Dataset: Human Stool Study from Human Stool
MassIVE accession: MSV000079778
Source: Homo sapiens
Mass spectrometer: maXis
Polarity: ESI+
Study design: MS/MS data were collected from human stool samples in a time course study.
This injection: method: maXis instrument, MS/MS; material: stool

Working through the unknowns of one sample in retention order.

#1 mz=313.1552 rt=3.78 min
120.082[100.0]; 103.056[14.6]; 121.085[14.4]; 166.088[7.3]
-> Assigned ions: 166.088 C9H12NO2+, 120.082 C8H10N+, 103.056 C8H7+. Likely Phe-Phe, NC(Cc1ccccc1)C(=O)NC(Cc1ccccc1)C(=O)O or a close isomer (C18H20N2O3, [M+H]+).
Possible structures for C18H20N2O3 [M+H]+ (probability): Phe-Phe, NC(Cc1ccccc1)C(=O)NC(Cc1ccccc1)C(=O)O (0.85); not listed (0.15)

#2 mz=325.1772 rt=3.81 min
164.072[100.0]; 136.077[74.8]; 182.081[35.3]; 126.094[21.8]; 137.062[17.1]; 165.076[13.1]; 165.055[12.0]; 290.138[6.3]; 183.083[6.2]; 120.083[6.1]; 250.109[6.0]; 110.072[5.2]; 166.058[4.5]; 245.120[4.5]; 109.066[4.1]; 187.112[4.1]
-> Ion formula probably C16H25N2O5+. The call may need more than this one scan.

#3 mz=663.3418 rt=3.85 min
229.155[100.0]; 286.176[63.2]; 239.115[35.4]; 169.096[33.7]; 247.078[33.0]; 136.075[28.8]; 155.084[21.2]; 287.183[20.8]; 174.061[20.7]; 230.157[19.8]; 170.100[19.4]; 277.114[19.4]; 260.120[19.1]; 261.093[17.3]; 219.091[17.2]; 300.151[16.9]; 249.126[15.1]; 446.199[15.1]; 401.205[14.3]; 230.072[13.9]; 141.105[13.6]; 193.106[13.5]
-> Ion formula probably C31H47N6O10+. A better scan would help confirm this.
Possible structures for C31H46N6O10 [M+H]+ (probability): CC(NC(=O)C1CCCN1C(=O)C(NC(=O)C(Cc1ccccc1)NC(=O)C(N)CCC(=O)O)C(C)O)C(=O)NC(C(=O)O)C(C)C (in silico) (0.10); not listed (0.90)

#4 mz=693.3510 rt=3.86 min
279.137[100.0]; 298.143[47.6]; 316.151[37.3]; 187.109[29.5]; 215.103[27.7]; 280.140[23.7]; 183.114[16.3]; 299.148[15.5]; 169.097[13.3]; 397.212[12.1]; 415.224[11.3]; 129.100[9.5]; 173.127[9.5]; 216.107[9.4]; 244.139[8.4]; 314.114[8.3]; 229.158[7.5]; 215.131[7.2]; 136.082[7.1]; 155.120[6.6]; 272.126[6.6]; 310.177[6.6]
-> Likely formula C32H48N6O11 ([M+H]+, ion C32H49N6O11+). A better scan would help confirm this.
Possible structures for C32H48N6O11 [M+H]+ (probability): CC(C)C(NC(=O)C(N)CC(=O)O)C(=O)NC(C(=O)NC(C(=O)N1CCCC1C(=O)NC(Cc1ccc(O)cc1)C(=O)O)C(C)C)C(C)O (in silico) (0.14); not listed (0.86)

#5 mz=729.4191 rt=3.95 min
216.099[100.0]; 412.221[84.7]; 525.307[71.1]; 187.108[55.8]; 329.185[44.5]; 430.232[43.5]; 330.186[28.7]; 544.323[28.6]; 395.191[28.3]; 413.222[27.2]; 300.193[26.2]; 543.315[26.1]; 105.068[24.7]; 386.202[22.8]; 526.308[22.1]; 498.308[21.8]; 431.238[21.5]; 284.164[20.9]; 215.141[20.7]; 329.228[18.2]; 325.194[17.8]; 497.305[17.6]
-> Peaks explained: 187.108 C8H15N2O3+, 105.068 C3H9N2O2+. Ion formula probably C32H57N8O11+.

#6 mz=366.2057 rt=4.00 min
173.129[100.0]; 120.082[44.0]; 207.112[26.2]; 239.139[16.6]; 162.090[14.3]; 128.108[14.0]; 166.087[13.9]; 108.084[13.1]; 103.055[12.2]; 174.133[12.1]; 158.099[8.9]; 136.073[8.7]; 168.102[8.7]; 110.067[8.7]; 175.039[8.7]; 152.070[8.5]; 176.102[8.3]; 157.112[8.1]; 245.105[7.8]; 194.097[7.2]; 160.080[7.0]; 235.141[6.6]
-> Small ions: 103.055 C8H7+.

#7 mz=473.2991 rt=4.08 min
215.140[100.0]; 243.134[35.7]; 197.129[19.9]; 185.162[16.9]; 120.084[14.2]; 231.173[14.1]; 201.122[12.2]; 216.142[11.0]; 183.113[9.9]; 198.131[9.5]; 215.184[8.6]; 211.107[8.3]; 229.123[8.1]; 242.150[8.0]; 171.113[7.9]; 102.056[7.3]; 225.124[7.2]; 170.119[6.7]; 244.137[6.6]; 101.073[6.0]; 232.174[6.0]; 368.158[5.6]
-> Small ions: 102.056 C4H8NO2+, 101.073 C4H9N2O+.

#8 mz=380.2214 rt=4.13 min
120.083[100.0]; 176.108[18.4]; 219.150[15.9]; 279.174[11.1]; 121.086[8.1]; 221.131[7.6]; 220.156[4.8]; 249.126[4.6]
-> Ion formula probably C21H34NO3S+. A better scan would help confirm this.

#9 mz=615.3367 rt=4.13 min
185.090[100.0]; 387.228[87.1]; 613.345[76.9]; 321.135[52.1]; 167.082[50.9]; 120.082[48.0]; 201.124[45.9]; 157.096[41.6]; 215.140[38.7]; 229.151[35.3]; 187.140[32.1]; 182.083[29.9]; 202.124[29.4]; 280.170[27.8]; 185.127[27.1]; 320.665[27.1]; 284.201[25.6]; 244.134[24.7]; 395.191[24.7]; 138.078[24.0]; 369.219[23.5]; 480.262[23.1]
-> Ion formula probably C27H47N6O10+. A better scan would help confirm this.

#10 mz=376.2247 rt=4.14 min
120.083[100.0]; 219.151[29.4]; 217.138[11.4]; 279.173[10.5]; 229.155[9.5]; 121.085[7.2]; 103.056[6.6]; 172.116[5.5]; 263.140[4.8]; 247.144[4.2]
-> Ion formula probably C20H30N3O4+. The call may need more than this one scan.

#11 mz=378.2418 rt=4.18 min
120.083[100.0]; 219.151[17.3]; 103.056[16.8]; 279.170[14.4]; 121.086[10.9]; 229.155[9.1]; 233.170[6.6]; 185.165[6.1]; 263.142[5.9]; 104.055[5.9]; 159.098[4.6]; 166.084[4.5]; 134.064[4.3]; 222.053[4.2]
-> Fragments: 279.170 C15H23N2O3+, 229.155 C11H21N2O3+, 219.151 C13H19N2O+, 185.165 C10H21N2O+. Ion formula probably C20H32N3O4+. Some main peaks are unassigned, so the spectrum may be mixed.

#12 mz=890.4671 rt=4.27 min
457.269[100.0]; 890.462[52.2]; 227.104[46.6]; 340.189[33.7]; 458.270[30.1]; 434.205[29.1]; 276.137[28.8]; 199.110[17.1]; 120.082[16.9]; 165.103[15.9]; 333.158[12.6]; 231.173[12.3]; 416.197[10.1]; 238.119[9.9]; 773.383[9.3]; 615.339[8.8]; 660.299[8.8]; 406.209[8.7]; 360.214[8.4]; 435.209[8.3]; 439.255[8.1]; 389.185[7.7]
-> Peaks explained: 165.103 C9H13N2O+, 120.082 C8H10N+. Likely formula C41H63N9O13 ([M+H]+, ion C41H64N9O13+).

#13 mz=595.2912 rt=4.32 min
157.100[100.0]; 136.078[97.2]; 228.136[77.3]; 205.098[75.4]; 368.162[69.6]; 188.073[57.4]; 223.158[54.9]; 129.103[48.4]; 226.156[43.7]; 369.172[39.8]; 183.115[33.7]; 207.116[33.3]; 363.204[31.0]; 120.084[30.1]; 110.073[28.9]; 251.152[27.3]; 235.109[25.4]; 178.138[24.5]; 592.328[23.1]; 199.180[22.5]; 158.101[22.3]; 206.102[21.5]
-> Likely formula C30H38N6O7 ([M+H]+, ion C30H39N6O7+). Likely class: Polypeptides. A better scan would help confirm this.

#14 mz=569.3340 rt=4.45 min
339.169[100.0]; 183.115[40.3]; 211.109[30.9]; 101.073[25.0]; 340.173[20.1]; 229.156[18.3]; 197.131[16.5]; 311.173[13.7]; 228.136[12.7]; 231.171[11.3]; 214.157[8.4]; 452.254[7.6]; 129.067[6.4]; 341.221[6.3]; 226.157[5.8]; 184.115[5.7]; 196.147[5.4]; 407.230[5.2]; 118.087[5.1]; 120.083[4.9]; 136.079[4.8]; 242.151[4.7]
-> Likely formula C26H44N6O8 ([M+H]+, ion C26H45N6O8+). A better scan would help confirm this.
Possible structures for C26H44N6O8 [M+H]+ (probability): CCC(C)C(NC(=O)C(CCC(N)=O)NC(=O)C(NC(=O)C1CCC(=O)N1)C(C)C)C(=O)NC(C(=O)O)C(C)C (in silico) (0.07); CC(C)CC(NC(=O)C(CCC(N)=O)NC(=O)C(NC(=O)C1CCC(=O)N1)C(C)C)C(=O)NC(C(=O)O)C(C)C (in silico) (0.03); not listed (0.90)

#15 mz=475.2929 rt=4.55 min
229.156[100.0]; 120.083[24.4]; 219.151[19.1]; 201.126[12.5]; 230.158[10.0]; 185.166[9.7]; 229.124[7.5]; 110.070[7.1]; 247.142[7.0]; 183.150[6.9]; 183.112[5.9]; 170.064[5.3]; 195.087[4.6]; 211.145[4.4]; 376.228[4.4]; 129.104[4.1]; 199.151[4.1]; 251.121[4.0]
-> Likely formula C25H38N4O5 ([M+H]+, ion C25H39N4O5+). A better scan would help confirm this.
Possible structures for C25H38N4O5 [M+H]+ (probability): CCC(C)C(NC(=O)C1CCCN1C(=O)C(Cc1ccccc1)NC(=O)C(N)C(C)C)C(=O)O (in silico) (0.11); CC(C)CC(NC(=O)C1CCCN1C(=O)C(Cc1ccccc1)NC(=O)C(N)C(C)C)C(=O)O (in silico) (0.04); not listed (0.85)

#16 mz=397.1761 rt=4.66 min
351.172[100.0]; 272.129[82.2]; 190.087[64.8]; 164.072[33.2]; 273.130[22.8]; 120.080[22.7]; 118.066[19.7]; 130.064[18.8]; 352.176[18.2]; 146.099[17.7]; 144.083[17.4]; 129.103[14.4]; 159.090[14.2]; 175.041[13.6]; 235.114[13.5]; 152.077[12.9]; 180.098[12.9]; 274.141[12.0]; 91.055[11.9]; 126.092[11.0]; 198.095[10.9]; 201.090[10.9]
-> Mass differences fit CH2O2 to 351.172. Main product ions: 351.172 C21H23N2O3+, 272.129 C16H18NO3+, 190.087 C11H12NO2+, 164.072 C9H10NO2+. Likely Benazeprilat, O=C(O)CN1C(=O)C(NC(CCc2ccccc2)C(=O)O)CCc2ccccc21 or a close isomer (C22H24N2O5, [M+H]+). Likely class: Carboxylic acids and derivatives.
Possible structures for C22H24N2O5 [M+H]+ (probability): Benazeprilat, O=C(O)CN1C(=O)C(NC(CCc2ccccc2)C(=O)O)CCc2ccccc21 (0.82); O=C(O)CC1Cc2ccccc2NC(=O)C1NC(CCc1ccccc1)C(=O)O (0.04); CC1(NC(CCc2ccccc2)C(=O)O)Cc2ccccc2N(CC(=O)O)C1=O (0.04); not listed (0.10)

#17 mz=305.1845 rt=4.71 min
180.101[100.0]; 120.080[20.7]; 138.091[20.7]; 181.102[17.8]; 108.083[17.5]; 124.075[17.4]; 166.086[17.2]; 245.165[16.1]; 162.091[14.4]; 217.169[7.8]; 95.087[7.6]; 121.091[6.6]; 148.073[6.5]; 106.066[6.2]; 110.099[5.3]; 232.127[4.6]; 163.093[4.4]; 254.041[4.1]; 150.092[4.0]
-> Mass differences fit C2H4O2 to 245.165. Composition C17H25N2O3+; not identified further. A better scan would help confirm this.

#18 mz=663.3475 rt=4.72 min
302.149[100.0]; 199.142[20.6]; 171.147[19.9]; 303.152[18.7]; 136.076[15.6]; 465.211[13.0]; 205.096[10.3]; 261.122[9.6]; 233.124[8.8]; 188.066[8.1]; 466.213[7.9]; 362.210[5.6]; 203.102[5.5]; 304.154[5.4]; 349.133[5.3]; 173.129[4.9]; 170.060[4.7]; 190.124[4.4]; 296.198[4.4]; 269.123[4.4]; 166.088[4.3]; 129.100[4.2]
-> Fragment formulas: 233.124 C8H17N4O4+, 205.096 C11H13N2O2+, 136.076 C8H10NO+. Likely Tynorphin, CC(C)C(N)C(=O)NC(C(=O)NC(Cc1ccc(O)cc1)C(=O)N1CCCC1C(=O)NC(Cc1c[nH]c2ccccc12)C(=O)O)C(C)C or a close isomer (C35H46N6O7, [M+H]+). Likely class: Polypeptides.
Possible structures for C35H46N6O7 [M+H]+ (probability): Tynorphin, CC(C)C(N)C(=O)NC(C(=O)NC(Cc1ccc(O)cc1)C(=O)N1CCCC1C(=O)NC(Cc1c[nH]c2ccccc12)C(=O)O)C(C)C (0.73); not listed (0.27)

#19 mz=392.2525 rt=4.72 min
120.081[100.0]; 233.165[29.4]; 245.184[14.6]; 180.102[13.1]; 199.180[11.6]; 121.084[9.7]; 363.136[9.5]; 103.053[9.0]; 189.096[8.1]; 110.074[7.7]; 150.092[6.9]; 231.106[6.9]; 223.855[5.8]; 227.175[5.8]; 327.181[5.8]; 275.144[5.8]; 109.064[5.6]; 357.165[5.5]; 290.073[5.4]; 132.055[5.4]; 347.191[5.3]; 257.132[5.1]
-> Peaks explained: 233.165 C14H21N2O+, 120.081 C8H10N+. Tentatively Phe-Ile-Ile, CCC(C)C(NC(=O)C(NC(=O)C(N)Cc1ccccc1)C(C)CC)C(=O)O or a related isomer (C21H33N3O4, [M+H]+).
Possible structures for C21H33N3O4 [M+H]+ (probability): Phe-Ile-Ile, CCC(C)C(NC(=O)C(NC(=O)C(N)Cc1ccccc1)C(C)CC)C(=O)O (0.21); Phe-Leu-Ile, CCC(C)C(NC(=O)C(CC(C)C)NC(=O)C(N)Cc1ccccc1)C(=O)O (0.19); Leu-Phe-Leu, CC(C)CC(N)C(=O)NC(Cc1ccccc1)C(=O)NC(CC(C)C)C(=O)O (0.05); Phe-Leu-Leu, CC(C)CC(NC(=O)C(CC(C)C)NC(=O)C(N)Cc1ccccc1)C(=O)O (0.05); Phe-Ile-Leu, CCC(C)C(NC(=O)C(N)Cc1ccccc1)C(=O)NC(CC(C)C)C(=O)O (0.04); not listed (0.46)

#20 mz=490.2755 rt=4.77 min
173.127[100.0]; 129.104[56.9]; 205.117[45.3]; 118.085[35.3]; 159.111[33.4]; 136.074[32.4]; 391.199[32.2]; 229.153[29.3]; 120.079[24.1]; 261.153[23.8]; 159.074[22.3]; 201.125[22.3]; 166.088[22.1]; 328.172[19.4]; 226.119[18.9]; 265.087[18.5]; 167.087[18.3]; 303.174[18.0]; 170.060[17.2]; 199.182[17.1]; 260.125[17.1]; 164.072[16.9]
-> Small ions: 118.085 C5H12NO2+.

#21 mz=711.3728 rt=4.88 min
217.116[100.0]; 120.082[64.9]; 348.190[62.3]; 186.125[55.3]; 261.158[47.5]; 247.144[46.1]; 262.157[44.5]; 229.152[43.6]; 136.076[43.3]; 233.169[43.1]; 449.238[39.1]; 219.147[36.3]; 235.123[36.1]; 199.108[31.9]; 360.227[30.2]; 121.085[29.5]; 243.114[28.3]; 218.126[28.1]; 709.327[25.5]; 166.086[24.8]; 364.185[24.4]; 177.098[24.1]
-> Likely formula C36H50N6O9 ([M+H]+, ion C36H51N6O9+). Likely class: Polypeptides. A better scan would help confirm this.

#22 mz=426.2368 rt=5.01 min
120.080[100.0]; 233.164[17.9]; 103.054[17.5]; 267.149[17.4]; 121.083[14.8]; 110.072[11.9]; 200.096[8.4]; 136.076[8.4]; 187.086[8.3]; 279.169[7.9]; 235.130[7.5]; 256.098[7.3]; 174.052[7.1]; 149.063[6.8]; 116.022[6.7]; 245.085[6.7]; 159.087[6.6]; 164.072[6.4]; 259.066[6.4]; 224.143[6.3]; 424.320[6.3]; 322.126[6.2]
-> Peaks explained: 267.149 C17H19N2O+, 233.164 C14H21N2O+, 120.080 C8H10N+, 103.054 C8H7+. Tentatively Phe-Phe-Ile, CCC(C)C(NC(=O)C(Cc1ccccc1)NC(=O)C(N)Cc1ccccc1)C(=O)O or a related isomer (C24H31N3O4, [M+H]+).
Possible structures for C24H31N3O4 [M+H]+ (probability): Phe-Phe-Ile, CCC(C)C(NC(=O)C(Cc1ccccc1)NC(=O)C(N)Cc1ccccc1)C(=O)O (0.23); Phe-Phe-Leu, CC(C)CC(NC(=O)C(Cc1ccccc1)NC(=O)C(N)Cc1ccccc1)C(=O)O (0.17); Phe-Leu-Phe, CC(C)CC(NC(=O)C(N)Cc1ccccc1)C(=O)NC(Cc1ccccc1)C(=O)O (0.10); Phe-Ile-Phe, CCC(C)C(NC(=O)C(N)Cc1ccccc1)C(=O)NC(Cc1ccccc1)C(=O)O (0.04); not listed (0.46)
